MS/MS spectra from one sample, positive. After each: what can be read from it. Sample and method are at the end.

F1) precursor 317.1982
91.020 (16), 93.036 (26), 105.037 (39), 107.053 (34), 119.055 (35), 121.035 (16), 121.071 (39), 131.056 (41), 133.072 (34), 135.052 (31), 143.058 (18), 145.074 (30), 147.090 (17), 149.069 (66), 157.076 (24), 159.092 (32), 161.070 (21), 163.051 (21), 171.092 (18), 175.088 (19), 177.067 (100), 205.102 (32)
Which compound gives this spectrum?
Low-mass fragments fit 157.076 C10H9N2+. Elutes at 232 s.

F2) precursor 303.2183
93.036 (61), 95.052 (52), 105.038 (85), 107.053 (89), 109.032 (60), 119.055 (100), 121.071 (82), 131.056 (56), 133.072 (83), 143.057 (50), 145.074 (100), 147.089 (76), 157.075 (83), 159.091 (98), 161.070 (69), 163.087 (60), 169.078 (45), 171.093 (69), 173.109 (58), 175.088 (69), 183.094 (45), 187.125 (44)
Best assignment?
Unassigned. Elutes at 210 s.

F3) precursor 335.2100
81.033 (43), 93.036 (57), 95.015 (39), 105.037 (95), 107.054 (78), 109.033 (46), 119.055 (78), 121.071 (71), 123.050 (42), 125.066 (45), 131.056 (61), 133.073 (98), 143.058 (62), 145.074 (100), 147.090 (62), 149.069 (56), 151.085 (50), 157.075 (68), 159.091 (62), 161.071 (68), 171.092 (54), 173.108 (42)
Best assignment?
Low-mass fragments fit 81.033 C5H5O+. Elutes at 211 s.

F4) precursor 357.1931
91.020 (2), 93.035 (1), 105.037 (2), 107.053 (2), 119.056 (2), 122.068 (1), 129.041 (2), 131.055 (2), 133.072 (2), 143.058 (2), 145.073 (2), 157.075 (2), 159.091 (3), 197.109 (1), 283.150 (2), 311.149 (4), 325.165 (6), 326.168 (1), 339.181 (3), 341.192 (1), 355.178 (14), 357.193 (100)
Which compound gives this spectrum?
Neutral losses: H2O to 339.181, CH4O to 325.165. Elutes at 211 s.

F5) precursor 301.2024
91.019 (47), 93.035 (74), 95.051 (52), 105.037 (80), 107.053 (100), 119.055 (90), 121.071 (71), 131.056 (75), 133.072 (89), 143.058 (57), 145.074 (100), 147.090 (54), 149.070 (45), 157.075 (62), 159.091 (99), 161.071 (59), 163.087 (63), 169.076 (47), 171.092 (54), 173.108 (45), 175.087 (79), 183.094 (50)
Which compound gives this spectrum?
No annotation. Elutes at 217 s.

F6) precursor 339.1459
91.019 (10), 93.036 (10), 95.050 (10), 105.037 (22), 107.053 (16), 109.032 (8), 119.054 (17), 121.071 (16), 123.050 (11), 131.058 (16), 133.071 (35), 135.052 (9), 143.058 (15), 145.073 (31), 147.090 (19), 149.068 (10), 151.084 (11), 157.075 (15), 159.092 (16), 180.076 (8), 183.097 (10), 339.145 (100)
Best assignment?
No annotation. Elutes at 218 s.

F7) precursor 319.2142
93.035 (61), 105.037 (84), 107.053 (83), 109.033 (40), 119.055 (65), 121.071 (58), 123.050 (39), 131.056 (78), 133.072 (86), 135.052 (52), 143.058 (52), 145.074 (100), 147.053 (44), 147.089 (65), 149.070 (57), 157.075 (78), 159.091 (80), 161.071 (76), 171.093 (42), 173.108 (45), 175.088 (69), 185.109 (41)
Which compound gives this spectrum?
Unknown. Elutes at 225 s.

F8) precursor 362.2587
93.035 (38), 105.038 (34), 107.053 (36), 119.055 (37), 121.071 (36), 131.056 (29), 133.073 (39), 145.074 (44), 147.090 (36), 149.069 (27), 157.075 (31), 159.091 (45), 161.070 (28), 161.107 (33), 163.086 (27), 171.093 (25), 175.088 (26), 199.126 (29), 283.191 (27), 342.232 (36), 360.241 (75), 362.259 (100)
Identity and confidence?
Low-mass fragments fit 161.107 C10H13N2+. Elutes at 224 s.

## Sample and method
Species: Sarcophyton glaucum
Acquired on: maXis
Preparation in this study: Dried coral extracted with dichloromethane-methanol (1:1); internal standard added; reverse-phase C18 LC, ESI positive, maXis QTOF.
Sample metadata: genotype: clade D; latitude and longitude as deposited: 7.08 N, 134.26 E; material: soft coral tissue, dried; extract: dichloromethane-methanol (1:1); method: C18 reverse phase, ESI positive, maXis
Data set: Sarcophyton coral samples from Palau
